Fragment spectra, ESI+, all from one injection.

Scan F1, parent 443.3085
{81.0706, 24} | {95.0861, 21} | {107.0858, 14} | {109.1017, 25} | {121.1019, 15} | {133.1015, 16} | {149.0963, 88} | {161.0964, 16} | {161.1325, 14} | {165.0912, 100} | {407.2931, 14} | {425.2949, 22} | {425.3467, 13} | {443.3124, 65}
Low-mass fragments fit 161.1325 C12H17+, 133.1015 C10H13+, 121.1019 C9H13+, 109.1017 C8H13+, 107.0858 C8H11+, 95.0861 C7H11+, 81.0706 C6H9+. Observed at 9.7 min.

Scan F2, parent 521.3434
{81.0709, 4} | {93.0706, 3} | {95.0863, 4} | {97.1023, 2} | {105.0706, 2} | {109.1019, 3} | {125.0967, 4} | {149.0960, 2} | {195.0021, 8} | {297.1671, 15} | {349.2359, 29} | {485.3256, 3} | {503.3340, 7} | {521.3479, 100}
Ion formula probably C28H50NaO7+. Estimated probability 0.69. Observed at 9.7 min.
Assigned peaks: 81.0709 = C6H9+ | 93.0706 = C7H9+ | 95.0863 = C7H11+ | 97.1023 = C7H13+ | 105.0706 = C8H9+ | 109.1019 = C8H13+ | 125.0967 = C8H13O+ | 149.0960 = C10H13O+ | 297.1671 = C14H26NaO5+ | 349.2359 = C19H34NaO4+ | 503.3340 = C28H48NaO6+ | 521.3479 = C28H50NaO7+ precursor

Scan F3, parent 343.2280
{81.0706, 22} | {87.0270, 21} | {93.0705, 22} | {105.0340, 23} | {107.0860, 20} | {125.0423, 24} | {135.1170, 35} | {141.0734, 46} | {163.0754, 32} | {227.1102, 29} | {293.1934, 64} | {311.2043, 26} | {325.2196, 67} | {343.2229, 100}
Neutral losses: H2O to 325.2196. Low-mass fragments fit 135.1170 C10H15+, 107.0860 C8H11+, 93.0705 C7H9+, 81.0706 C6H9+. Tentative formulas, best first: C17H36NaO3S+ (score 0.09, explains 82%). Observed at 9.7 min.

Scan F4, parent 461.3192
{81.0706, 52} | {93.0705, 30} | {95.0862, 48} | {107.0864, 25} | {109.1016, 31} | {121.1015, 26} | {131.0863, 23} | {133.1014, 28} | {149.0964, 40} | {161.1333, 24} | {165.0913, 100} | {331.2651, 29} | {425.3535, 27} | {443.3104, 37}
Neutral losses: H2O to 443.3104. Low-mass fragments fit 161.1333 C12H17+, 133.1014 C10H13+, 131.0863 C10H11+, 121.1015 C9H13+, 109.1016 C8H13+, 107.0864 C8H11+, 95.0862 C7H11+, 93.0705 C7H9+, 81.0706 C6H9+. Tentative formulas, best first: C28H46O3P+ (score 0.13, explains 95%). Observed at 9.8 min.

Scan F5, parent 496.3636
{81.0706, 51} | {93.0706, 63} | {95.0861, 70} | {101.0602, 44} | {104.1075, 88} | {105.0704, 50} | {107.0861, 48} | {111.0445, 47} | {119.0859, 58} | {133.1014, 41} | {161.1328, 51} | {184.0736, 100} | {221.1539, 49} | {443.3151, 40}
Low-mass fragments fit 161.1328 C12H17+, 133.1014 C10H13+, 119.0859 C9H11+, 111.0445 C6H7O2+, 107.0861 C8H11+, 105.0704 C8H9+, 104.1075 C5H14NO+, 101.0602 C5H9O2+, 95.0861 C7H11+, 93.0706 C7H9+, 81.0706 C6H9+. Observed at 9.8 min.

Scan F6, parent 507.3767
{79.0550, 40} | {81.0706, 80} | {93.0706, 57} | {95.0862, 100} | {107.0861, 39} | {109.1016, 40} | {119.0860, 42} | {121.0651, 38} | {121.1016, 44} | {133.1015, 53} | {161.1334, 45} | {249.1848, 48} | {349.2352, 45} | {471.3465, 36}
Low-mass fragments fit 161.1334 C12H17+, 133.1015 C10H13+, 121.1016 C9H13+, 119.0860 C9H11+, 109.1016 C8H13+, 107.0861 C8H11+, 95.0862 C7H11+, 93.0706 C7H9+, 81.0706 C6H9+, 79.0550 C6H7+. Observed at 9.8 min.

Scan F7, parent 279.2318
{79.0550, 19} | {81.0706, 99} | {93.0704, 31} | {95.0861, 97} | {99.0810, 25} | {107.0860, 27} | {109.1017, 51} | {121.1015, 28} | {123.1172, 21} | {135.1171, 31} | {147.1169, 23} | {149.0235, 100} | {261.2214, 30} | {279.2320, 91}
The ion is C18H31O2+. Class: Fatty Acyls. Estimated probability 1.00. Observed at 9.9 min.
Assigned peaks: 79.0550 = C6H7+ | 81.0706 = C6H9+ | 93.0704 = C7H9+ | 95.0861 = C7H11+ | 99.0810 = C6H11O+ | 107.0860 = C8H11+ | 109.1017 = C8H13+ | 121.1015 = C9H13+ | 123.1172 = C9H15+ | 135.1171 = C10H15+ | 147.1169 = C11H15+ | 261.2214 = C18H29O+ | 279.2320 = C18H31O2+ precursor

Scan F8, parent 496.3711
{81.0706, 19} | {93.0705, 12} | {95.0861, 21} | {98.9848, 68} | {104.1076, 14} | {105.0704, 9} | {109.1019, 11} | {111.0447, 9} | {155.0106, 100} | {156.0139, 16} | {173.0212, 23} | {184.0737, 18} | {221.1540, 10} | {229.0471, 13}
Low-mass fragments fit 111.0447 C6H7O2+, 109.1019 C8H13+, 105.0704 C8H9+, 104.1076 C5H14NO+, 95.0861 C7H11+, 93.0705 C7H9+, 81.0706 C6H9+. Observed at 9.9 min.

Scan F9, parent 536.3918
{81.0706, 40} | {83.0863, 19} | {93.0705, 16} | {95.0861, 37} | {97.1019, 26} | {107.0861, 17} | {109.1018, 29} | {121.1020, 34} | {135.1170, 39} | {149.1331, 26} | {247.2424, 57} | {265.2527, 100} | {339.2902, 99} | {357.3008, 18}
Low-mass fragments fit 149.1331 C11H17+, 135.1170 C10H15+, 121.1020 C9H13+, 109.1018 C8H13+, 107.0861 C8H11+, 97.1019 C7H13+, 95.0861 C7H11+, 93.0705 C7H9+, 83.0863 C6H11+, 81.0706 C6H9+. Observed at 9.9 min.

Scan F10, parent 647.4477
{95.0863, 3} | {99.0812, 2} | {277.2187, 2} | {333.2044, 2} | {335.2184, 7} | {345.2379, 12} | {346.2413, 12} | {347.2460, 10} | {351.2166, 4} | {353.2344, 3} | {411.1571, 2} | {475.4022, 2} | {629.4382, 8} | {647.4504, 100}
Neutral losses: H2O to 629.4382. Low-mass fragments fit 99.0812 C6H11O+, 95.0863 C7H11+. Observed at 9.9 min.

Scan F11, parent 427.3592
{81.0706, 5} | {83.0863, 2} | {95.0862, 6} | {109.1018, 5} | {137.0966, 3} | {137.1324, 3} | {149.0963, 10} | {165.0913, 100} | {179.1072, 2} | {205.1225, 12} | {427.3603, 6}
Likely formula C29H46O2 ([M+H]+, ion C29H47O2+). Class: Prenol lipids. Estimated probability 0.71. Observed at 10.0 min.
Assigned peaks: 81.0706 = C6H9+ | 95.0862 = C7H11+ | 109.1018 = C8H13+ | 149.0963 = C10H13O+ | 165.0913 = C10H13O2+ | 205.1225 = C13H17O2+ | 427.3603 = C29H47O2+ precursor
Structure candidates for C29H46O2 [M+H]+, most likely first: CC(C)=CCCC(C)=CCCC(C)CCCC1(C)CCc2c(C)c(O)c(C)c(C)c2O1: 46% | CC(C)=CCCC(C)=CCCC(C)=CCCC(C)CCc1c(C)c(O)c(C)c(C)c1O: 6% | not listed: 48%

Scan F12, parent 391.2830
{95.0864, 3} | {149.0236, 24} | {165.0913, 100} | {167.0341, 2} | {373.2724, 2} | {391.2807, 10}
Ion formula probably C24H39O4+. Estimated probability 0.59. Observed at 10.0 min.
Assigned peaks: 149.0236 = C8H5O3+ | 165.0913 = C10H13O2+
Structure candidates for C24H38O4 [M+H]+, most likely first: 9'-Carboxy-alpha-chromanol, Cc1c(C)c2c(c(C)c1O)CCC(C)(CCCC(C)CCCC(C)C(=O)O)O2: 11% | Apocholic acid, CC(CCC(=O)O)C1CCC2=C3CCC4CC(O)CCC4(C)C3CC(O)C21C: 7% | not listed: 82%

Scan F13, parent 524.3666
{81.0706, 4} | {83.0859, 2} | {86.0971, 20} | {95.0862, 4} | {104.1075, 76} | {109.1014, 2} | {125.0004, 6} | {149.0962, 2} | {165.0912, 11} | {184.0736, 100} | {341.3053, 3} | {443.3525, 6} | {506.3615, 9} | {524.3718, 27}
Low-mass fragments fit 104.1075 C5H14NO+, 86.0971 C5H12N+. Observed at 10.0 min.

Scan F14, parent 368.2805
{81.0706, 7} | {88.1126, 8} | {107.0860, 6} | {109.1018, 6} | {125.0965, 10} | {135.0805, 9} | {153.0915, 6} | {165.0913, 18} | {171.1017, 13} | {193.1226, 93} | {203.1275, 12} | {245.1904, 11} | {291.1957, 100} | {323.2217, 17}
Likely formula C21H34O4 ([M+NH4]+, ion C21H38NO4+). Estimated probability 0.82. Observed at 10.1 min.
Assigned peaks: 81.0706 = C6H9+ | 107.0860 = C8H11+ | 109.1018 = C8H13+ | 125.0965 = C8H13O+ | 135.0805 = C9H11O+ | 153.0915 = C9H13O2+ | 165.0913 = C10H13O2+ | 171.1017 = C9H15O3+ | 193.1226 = C12H17O2+ | 291.1957 = C18H27O3+ | 323.2217 = C19H31O4+

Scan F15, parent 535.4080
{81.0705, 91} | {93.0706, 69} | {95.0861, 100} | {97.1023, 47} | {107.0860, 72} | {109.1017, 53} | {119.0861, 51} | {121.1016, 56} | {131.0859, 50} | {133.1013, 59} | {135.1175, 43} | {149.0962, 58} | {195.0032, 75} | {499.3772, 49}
Low-mass fragments fit 135.1175 C10H15+, 133.1013 C10H13+, 131.0859 C10H11+, 121.1016 C9H13+, 119.0861 C9H11+, 109.1017 C8H13+, 107.0860 C8H11+, 97.1023 C7H13+, 95.0861 C7H11+, 93.0706 C7H9+, 81.0705 C6H9+. Observed at 10.1 min.

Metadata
Species: Mus musculus
Acquired on: Q Exactive
Time: day 75
Method: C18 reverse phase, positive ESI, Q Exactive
Extract: methanol-water (4:1)
Treatment: iron-enriched diet (0.6% Fe)
Health: healthy
Material: feces
Study: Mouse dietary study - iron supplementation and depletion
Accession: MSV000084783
